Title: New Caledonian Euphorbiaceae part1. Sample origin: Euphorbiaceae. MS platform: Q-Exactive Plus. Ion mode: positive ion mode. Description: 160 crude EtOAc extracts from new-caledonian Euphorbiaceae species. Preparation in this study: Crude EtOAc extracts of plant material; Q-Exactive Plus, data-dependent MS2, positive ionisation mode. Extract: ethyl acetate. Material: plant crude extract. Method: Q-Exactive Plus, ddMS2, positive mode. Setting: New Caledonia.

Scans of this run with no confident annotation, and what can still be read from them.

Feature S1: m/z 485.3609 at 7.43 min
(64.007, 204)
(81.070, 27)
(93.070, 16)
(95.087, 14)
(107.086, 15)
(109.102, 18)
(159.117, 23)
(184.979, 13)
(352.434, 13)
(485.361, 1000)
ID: Small ions: 159.117 C12H15+, 109.102 C8H13+, 107.086 C8H11+, 93.070 C7H9+, 81.070 C6H9+.

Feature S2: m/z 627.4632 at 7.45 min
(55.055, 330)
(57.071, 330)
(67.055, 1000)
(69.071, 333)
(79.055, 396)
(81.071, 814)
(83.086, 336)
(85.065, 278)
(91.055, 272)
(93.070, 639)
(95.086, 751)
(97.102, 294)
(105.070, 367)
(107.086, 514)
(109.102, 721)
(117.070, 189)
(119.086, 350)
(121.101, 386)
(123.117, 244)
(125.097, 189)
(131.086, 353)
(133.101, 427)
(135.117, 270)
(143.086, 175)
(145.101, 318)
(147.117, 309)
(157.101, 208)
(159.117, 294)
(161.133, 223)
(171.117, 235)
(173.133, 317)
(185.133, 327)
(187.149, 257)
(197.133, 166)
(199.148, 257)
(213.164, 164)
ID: Small ions: 173.133 C13H17+, 171.117 C13H15+, 161.133 C12H17+, 159.117 C12H15+, 157.101 C12H13+, 147.117 C11H15+, 145.101 C11H13+, 143.086 C11H11+, 131.086 C10H11+, 125.097 C8H13O+, 123.117 C9H15+, 119.086 C9H11+, 117.070 C9H9+, 109.102 C8H13+, 107.086 C8H11+, 105.070 C8H9+, 97.102 C7H13+, 95.086 C7H11+, 93.070 C7H9+, 91.055 C7H7+, 85.065 C5H9O+, 83.086 C6H11+, 81.071 C6H9+, 79.055 C6H7+, 69.071 C5H9+, 67.055 C5H7+, 57.071 C4H9+, 55.055 C4H7+.

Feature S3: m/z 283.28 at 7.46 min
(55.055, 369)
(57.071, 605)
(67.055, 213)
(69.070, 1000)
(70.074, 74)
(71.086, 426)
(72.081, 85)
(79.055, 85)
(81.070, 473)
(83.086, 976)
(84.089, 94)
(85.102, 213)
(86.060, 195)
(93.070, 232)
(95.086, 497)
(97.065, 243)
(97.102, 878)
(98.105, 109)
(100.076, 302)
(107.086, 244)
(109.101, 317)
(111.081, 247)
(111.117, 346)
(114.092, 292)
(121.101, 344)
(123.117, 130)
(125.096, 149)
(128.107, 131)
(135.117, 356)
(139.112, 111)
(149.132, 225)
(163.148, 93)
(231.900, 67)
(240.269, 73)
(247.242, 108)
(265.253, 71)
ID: Small ions: 83.086 C6H11+, 81.070 C6H9+, 79.055 C6H7+, 72.081 C4H10N+, 71.086 C5H11+, 69.070 C5H9+, 67.055 C5H7+, 57.071 C4H9+, 55.055 C4H7+.

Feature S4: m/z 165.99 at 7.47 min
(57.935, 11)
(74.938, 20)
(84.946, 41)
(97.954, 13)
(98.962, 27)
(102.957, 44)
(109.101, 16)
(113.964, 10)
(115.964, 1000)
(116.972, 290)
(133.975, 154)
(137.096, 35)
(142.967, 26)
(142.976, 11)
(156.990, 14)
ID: Likely inorganic or metal-containing ion. Confidence 0.80.

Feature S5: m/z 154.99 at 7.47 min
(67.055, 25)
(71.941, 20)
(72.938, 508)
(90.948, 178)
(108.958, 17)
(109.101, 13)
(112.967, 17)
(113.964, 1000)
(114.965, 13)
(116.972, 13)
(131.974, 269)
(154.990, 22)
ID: Likely inorganic or metal-containing ion. Confidence 0.80.

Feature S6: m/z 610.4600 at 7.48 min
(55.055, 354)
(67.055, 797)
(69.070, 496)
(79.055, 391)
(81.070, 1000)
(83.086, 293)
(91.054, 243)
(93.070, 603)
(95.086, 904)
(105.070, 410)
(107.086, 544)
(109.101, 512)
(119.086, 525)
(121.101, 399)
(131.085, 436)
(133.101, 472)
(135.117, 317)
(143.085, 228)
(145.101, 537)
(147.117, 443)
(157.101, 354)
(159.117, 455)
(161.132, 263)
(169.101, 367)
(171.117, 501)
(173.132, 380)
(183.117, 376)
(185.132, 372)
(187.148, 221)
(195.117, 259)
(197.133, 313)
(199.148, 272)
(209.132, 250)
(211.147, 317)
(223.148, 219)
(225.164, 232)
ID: Small ions: 173.132 C13H17+, 171.117 C13H15+, 169.101 C13H13+, 161.132 C12H17+, 159.117 C12H15+, 157.101 C12H13+, 147.117 C11H15+, 145.101 C11H13+, 143.085 C11H11+, 131.085 C10H11+, 119.086 C9H11+, 109.101 C8H13+, 107.086 C8H11+, 105.070 C8H9+, 95.086 C7H11+, 93.070 C7H9+, 91.054 C7H7+, 83.086 C6H11+, 81.070 C6H9+, 79.055 C6H7+, 69.070 C5H9+, 67.055 C5H7+, 55.055 C4H7+.

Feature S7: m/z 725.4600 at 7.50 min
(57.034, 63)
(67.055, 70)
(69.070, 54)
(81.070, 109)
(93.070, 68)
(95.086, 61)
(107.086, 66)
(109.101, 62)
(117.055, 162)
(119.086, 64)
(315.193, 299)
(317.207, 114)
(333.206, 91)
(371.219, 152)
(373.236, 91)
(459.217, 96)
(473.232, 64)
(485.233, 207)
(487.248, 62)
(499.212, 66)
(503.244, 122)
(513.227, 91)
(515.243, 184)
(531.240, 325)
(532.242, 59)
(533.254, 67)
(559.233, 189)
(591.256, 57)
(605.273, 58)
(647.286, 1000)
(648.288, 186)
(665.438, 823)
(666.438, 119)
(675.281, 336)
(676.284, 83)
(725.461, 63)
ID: Small ions: 119.086 C9H11+, 117.055 C5H9O3+, 109.101 C8H13+, 107.086 C8H11+, 95.086 C7H11+, 93.070 C7H9+, 81.070 C6H9+, 69.070 C5H9+, 67.055 C5H7+, 57.034 C3H5O+.

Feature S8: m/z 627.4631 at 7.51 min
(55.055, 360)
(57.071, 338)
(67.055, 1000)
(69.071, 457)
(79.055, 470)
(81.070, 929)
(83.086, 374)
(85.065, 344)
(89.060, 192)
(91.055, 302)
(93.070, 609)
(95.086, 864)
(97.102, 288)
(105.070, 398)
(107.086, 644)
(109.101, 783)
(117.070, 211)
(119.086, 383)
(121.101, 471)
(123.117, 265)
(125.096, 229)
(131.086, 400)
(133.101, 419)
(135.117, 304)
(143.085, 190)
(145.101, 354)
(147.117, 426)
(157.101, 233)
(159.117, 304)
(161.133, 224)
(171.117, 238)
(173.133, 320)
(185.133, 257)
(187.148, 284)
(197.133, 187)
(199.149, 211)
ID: Small ions: 173.133 C13H17+, 171.117 C13H15+, 161.133 C12H17+, 159.117 C12H15+, 157.101 C12H13+, 147.117 C11H15+, 145.101 C11H13+, 143.085 C11H11+, 131.086 C10H11+, 125.096 C8H13O+, 123.117 C9H15+, 119.086 C9H11+, 117.070 C9H9+, 109.101 C8H13+, 107.086 C8H11+, 105.070 C8H9+, 97.102 C7H13+, 95.086 C7H11+, 93.070 C7H9+, 91.055 C7H7+, 89.060 C4H9O2+, 85.065 C5H9O+, 83.086 C6H11+, 81.070 C6H9+, 79.055 C6H7+, 69.071 C5H9+, 67.055 C5H7+, 57.071 C4H9+, 55.055 C4H7+.

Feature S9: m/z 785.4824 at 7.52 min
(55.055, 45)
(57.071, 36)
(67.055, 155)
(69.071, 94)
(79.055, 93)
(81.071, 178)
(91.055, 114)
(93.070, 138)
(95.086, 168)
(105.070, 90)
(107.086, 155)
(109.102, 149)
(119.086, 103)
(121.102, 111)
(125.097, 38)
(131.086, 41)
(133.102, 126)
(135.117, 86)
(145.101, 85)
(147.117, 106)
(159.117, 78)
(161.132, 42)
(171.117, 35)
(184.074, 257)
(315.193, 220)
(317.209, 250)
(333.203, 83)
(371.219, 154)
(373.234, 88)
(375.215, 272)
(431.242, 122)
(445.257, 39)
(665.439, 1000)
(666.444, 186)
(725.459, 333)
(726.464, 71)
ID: Small ions: 159.117 C12H15+, 147.117 C11H15+, 145.101 C11H13+, 119.086 C9H11+, 109.102 C8H13+, 107.086 C8H11+, 105.070 C8H9+, 95.086 C7H11+, 93.070 C7H9+, 91.055 C7H7+, 81.071 C6H9+, 79.055 C6H7+, 69.071 C5H9+, 67.055 C5H7+.

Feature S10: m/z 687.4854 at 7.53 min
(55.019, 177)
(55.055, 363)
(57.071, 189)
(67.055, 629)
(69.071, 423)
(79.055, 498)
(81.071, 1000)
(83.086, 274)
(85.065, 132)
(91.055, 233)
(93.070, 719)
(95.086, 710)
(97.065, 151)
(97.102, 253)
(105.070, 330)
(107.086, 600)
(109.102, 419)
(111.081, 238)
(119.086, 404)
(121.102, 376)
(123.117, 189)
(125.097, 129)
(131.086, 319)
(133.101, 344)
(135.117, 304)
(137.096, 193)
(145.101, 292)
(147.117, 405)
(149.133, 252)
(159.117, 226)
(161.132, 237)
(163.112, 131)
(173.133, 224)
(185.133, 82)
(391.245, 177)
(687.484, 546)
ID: Small ions: 173.133 C13H17+, 163.112 C11H15O+, 161.132 C12H17+, 159.117 C12H15+, 149.133 C11H17+, 147.117 C11H15+, 145.101 C11H13+, 131.086 C10H11+, 125.097 C8H13O+, 123.117 C9H15+, 119.086 C9H11+, 111.081 C7H11O+, 109.102 C8H13+, 107.086 C8H11+, 105.070 C8H9+, 97.102 C7H13+, 97.065 C6H9O+, 95.086 C7H11+, 93.070 C7H9+, 91.055 C7H7+, 85.065 C5H9O+, 83.086 C6H11+, 81.071 C6H9+, 79.055 C6H7+, 69.071 C5H9+, 67.055 C5H7+, 57.071 C4H9+, 55.019 C3H3O+.

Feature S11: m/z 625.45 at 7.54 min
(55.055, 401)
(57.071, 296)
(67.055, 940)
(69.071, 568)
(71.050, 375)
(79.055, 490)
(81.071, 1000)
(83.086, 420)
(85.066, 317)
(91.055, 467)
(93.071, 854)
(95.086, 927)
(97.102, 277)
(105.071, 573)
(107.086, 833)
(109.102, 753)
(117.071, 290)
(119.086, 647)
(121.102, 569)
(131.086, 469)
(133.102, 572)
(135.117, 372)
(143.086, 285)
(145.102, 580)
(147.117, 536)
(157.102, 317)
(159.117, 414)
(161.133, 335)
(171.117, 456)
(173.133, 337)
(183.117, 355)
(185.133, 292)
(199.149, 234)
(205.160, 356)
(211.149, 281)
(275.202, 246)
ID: Small ions: 173.133 C13H17+, 171.117 C13H15+, 161.133 C12H17+, 159.117 C12H15+, 157.102 C12H13+, 147.117 C11H15+, 145.102 C11H13+, 143.086 C11H11+, 131.086 C10H11+, 119.086 C9H11+, 117.071 C9H9+, 109.102 C8H13+, 107.086 C8H11+, 105.071 C8H9+, 97.102 C7H13+, 95.086 C7H11+, 93.071 C7H9+, 91.055 C7H7+, 85.066 C5H9O+, 83.086 C6H11+, 81.071 C6H9+, 79.055 C6H7+, 71.050 C4H7O+, 69.071 C5H9+, 67.055 C5H7+, 57.071 C4H9+, 55.055 C4H7+.

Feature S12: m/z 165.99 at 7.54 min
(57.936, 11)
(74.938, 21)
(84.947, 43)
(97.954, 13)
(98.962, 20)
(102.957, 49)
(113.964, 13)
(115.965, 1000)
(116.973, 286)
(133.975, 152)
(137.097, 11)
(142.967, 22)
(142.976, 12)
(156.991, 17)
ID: Likely inorganic or metal-containing ion. Confidence 0.80.

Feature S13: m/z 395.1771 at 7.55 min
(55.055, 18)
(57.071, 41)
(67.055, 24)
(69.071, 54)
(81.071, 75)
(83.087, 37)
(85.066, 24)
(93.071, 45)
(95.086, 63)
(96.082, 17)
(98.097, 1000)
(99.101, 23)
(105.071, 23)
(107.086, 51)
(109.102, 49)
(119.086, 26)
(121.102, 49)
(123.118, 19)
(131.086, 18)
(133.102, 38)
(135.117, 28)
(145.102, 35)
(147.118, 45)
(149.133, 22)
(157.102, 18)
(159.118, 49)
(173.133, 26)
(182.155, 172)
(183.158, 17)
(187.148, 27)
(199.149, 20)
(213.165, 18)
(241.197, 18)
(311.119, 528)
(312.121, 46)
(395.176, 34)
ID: Small ions: 107.086 C8H11+, 98.097 C6H12N+, 95.086 C7H11+, 81.071 C6H9+.

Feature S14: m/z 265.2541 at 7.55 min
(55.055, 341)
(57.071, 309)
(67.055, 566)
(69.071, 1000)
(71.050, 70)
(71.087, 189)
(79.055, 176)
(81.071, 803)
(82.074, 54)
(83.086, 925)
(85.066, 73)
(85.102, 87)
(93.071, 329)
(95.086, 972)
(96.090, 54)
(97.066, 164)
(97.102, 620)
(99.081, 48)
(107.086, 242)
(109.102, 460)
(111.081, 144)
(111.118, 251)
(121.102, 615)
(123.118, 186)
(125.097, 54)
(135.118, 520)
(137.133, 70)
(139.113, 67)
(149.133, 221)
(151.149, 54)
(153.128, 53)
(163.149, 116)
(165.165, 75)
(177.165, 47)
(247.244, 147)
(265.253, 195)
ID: Small ions: 165.165 C12H21+, 153.128 C10H17O+, 151.149 C11H19+, 149.133 C11H17+, 139.113 C9H15O+, 137.133 C10H17+, 125.097 C8H13O+, 123.118 C9H15+, 111.118 C8H15+, 111.081 C7H11O+, 109.102 C8H13+, 107.086 C8H11+, 97.102 C7H13+, 97.066 C6H9O+, 95.086 C7H11+, 93.071 C7H9+, 85.102 C6H13+, 85.066 C5H9O+, 83.086 C6H11+, 81.071 C6H9+, 79.055 C6H7+, 71.050 C4H7O+.

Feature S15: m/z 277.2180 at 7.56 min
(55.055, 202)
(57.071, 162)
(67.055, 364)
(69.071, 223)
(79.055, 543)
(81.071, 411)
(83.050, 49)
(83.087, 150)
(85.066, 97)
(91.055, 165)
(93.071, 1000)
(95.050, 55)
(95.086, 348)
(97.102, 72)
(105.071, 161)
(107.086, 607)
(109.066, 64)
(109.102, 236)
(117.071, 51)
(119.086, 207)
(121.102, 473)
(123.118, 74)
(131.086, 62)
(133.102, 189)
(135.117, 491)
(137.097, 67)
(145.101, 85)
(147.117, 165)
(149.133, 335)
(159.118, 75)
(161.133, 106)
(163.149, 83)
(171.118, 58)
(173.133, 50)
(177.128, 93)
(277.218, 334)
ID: Small ions: 163.149 C12H19+, 161.133 C12H17+, 149.133 C11H17+, 147.117 C11H15+, 145.101 C11H13+, 137.097 C9H13O+, 131.086 C10H11+, 123.118 C9H15+, 119.086 C9H11+, 117.071 C9H9+, 109.102 C8H13+, 109.066 C7H9O+, 107.086 C8H11+, 105.071 C8H9+, 97.102 C7H13+, 95.086 C7H11+, 95.050 C6H7O+, 93.071 C7H9+, 91.055 C7H7+, 81.071 C6H9+, 79.055 C6H7+.

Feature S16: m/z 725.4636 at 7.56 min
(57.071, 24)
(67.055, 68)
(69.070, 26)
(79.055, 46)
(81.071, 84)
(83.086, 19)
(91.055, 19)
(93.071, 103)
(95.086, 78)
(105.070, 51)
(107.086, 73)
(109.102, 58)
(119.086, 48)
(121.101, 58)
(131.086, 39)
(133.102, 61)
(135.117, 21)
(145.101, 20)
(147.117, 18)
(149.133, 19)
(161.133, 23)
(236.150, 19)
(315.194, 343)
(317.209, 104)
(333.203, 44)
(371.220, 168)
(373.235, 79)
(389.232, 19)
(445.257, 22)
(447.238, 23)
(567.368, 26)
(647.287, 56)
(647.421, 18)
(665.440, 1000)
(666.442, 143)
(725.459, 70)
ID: Small ions: 109.102 C8H13+, 107.086 C8H11+, 105.070 C8H9+, 95.086 C7H11+, 93.071 C7H9+, 81.071 C6H9+, 67.055 C5H7+.
